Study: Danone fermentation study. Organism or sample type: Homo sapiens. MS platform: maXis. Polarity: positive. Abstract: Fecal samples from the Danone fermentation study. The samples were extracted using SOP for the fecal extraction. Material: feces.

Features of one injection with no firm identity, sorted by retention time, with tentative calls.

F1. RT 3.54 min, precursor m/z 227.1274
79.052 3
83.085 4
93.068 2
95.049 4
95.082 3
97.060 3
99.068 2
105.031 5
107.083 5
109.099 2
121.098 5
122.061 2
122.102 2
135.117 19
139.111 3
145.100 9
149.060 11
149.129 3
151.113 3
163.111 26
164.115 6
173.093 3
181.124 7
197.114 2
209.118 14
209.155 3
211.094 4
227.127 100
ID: C12H19O4+; most likely C12H18O4 as [M+H]+. No structure assigned. This scan alone may not settle the call. (p = 0.85).
Assigned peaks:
  83.085 = C6H11+
  93.068 = C7H9+
  95.049 = C6H7O+
  135.117 = C10H15+ loss of C2H4O4
  139.111 = C9H15O+ loss of C3H4O3
  145.100 = C11H13+ loss of CH6O4
  149.060 = C9H9O2+ loss of C3H10O2
  163.111 = C11H15O+ loss of CH2O2 + H2O
  227.127 = C12H19O4+ (precursor)

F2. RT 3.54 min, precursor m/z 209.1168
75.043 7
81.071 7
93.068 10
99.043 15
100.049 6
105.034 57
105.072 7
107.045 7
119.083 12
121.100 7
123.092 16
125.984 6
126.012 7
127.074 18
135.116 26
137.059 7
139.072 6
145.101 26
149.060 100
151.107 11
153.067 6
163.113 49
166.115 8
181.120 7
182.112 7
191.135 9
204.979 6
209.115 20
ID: Ion formula C12H17O3+; adduct and structure open.

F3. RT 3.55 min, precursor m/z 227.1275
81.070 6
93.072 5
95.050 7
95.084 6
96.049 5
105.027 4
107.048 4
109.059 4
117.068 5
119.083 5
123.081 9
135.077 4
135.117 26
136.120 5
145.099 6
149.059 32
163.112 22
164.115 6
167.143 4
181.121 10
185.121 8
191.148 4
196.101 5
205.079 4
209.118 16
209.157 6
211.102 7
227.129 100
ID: Neutral losses: CH2O2 to 181.121, CH2O2 + H2O to 163.112, C5H8O4 to 95.084, C6H10O4 to 81.070. Fragments with one fitting formula: 135.117 C10H15+, 95.084 C7H11+.

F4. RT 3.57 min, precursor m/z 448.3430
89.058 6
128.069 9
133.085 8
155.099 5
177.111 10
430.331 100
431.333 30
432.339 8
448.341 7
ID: Ion formula C27H46NO4+; adduct and structure open. This scan alone may not settle the call.

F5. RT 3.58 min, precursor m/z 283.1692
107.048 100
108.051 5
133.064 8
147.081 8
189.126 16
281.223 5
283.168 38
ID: C19H23O2+; most likely C19H22O2 as [M+H]+. No structure assigned. This scan alone may not settle the call. (p = 0.73).
Assigned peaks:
  107.048 = C7H7O+
  133.064 = C9H9O+
  189.126 = C13H17O+ loss of C6H6O
  283.168 = C19H23O2+ (precursor)

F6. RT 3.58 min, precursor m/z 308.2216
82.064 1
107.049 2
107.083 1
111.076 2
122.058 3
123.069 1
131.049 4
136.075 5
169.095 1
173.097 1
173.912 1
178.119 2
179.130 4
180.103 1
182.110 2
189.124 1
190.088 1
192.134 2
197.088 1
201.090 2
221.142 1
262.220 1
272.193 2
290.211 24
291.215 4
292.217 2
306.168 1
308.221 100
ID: Ion formula C18H30NO3+; adduct and structure open. This scan alone may not settle the call.

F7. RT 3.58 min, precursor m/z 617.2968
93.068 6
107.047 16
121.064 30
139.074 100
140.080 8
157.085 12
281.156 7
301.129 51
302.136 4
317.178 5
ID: Best ion formula, uncertain: C33H45O11+. This scan alone may not settle the call. (p = 0.81).
Assigned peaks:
  93.068 = C7H9+
  121.064 = C8H9O+
  139.074 = C8H11O2+
  157.085 = C8H13O3+
  281.156 = C12H25O7+

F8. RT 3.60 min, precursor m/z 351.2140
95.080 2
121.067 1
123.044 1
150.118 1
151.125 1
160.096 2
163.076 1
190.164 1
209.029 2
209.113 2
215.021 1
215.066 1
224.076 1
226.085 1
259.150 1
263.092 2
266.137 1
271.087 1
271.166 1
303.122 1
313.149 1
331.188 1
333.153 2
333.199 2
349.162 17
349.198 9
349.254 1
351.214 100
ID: Best ion formula, uncertain: C20H31O5+. This scan alone may not settle the call.

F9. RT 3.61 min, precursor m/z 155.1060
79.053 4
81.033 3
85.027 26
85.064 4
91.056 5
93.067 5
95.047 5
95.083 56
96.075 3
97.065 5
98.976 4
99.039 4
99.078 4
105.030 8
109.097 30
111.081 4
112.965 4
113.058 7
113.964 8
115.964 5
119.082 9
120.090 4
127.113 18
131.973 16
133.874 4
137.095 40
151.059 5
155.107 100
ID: Ion formula C9H15O2+; adduct and structure open. This scan alone may not settle the call.

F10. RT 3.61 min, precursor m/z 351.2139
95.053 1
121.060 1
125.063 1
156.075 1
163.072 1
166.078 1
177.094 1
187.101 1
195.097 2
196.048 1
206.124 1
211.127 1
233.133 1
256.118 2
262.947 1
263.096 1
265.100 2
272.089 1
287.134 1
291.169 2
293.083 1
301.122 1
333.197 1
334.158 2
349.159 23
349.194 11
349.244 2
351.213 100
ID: Best ion formula, uncertain: C20H31O5+. This scan alone may not settle the call.

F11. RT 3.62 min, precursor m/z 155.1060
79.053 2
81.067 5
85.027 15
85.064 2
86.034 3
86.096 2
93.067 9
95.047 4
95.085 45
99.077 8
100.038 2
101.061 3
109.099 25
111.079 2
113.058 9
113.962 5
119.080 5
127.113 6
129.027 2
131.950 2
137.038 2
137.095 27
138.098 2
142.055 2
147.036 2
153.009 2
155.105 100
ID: C9H15O2+; most likely C9H14O2 as [M+H]+. No structure assigned. Class: Lactones. This scan alone may not settle the call. (p = 0.92).
Ranked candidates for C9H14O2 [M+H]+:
  Octahydrocoumarin, trans-(-)-, O=C1CCC2CCCCC2O1, p=0.30
  5-pent-1-enyloxolan-2-one, CCCC=CC1CCC(=O)O1, p=0.16
  5-(3-methylbut-1-enyl)oxolan-2-one, CC(C)C=CC1CCC(=O)O1, p=0.04
  5-(2,2-dimethylcyclopropyl)oxolan-2-one, CC1(C)CC1C1CCC(=O)O1, p=0.03
  none of these, p=0.47
Assigned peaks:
  79.053 = C6H7+ loss of C3H8O2
  85.064 = C5H9O+ loss of C4H6O
  95.085 = C7H11+ loss of C2H4O2
  111.079 = C7H11O+ loss of C2H4O
  113.058 = C6H9O2+ loss of C3H6
  137.095 = C9H13O+ loss of H2O
  155.105 = C9H15O2+ (precursor)

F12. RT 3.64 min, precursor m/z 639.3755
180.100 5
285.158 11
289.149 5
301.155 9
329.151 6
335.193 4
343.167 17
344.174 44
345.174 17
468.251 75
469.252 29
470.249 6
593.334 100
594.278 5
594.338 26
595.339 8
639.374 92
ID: C35H51N4O7+; most likely C35H50N4O7 as [M+H]+. No structure assigned.

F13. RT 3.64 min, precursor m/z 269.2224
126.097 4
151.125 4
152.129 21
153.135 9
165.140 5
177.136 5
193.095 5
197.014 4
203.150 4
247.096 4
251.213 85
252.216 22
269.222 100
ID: Best ion formula, uncertain: C15H29N2O2+. This scan alone may not settle the call.

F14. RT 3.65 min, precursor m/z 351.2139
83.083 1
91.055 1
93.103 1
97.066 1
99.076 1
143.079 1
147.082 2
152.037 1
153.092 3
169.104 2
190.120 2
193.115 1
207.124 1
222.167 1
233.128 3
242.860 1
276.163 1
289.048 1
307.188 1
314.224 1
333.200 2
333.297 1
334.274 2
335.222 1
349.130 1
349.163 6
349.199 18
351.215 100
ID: Best ion formula, uncertain: C20H31O5+. This scan alone may not settle the call.

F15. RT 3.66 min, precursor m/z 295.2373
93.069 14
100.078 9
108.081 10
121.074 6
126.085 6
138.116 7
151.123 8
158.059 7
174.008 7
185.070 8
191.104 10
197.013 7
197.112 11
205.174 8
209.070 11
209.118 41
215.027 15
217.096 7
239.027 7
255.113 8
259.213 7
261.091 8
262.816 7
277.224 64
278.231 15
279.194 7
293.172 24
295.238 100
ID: Fragments with one fitting formula: 121.074 C7H9N2+, 93.069 C7H9+.

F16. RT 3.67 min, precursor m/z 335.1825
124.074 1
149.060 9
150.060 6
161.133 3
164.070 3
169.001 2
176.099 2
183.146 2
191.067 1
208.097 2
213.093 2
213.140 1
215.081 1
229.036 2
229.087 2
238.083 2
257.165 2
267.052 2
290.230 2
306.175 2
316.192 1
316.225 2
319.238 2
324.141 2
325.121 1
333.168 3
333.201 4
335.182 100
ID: Best ion formula, uncertain: C17H28NaO5+. Another ion of the same compound would help confirm this.

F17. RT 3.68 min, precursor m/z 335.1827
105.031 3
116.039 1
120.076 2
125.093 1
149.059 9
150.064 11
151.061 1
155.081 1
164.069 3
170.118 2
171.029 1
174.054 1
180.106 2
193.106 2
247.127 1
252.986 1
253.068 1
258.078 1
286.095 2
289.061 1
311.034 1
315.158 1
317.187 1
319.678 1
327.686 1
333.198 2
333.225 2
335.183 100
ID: Fragments with one fitting formula: 155.081 C7H11N2O2+.

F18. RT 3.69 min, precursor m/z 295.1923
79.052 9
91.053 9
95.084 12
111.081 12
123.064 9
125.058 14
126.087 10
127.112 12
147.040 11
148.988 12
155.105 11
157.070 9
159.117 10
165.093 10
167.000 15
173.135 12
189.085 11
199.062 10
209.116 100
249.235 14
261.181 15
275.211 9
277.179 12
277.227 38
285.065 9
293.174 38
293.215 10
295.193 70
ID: Neutral losses: H2O to 277.179. Fragments with one fitting formula: 95.084 C7H11+, 91.053 C7H7+.

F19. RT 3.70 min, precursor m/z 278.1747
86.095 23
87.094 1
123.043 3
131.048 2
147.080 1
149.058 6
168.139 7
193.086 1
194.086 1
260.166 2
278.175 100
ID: Ranked ion formulas (unconfirmed): C16H24NO3+ (score 0.82, explains 36%). The first would be C16H23NO3 as [M+H]+. Assuming C16H24NO3+: main product ions: 147.080 C10H11O+, 131.048 C9H7O+, 123.043 C7H7O2+, 86.095 C5H12N+.
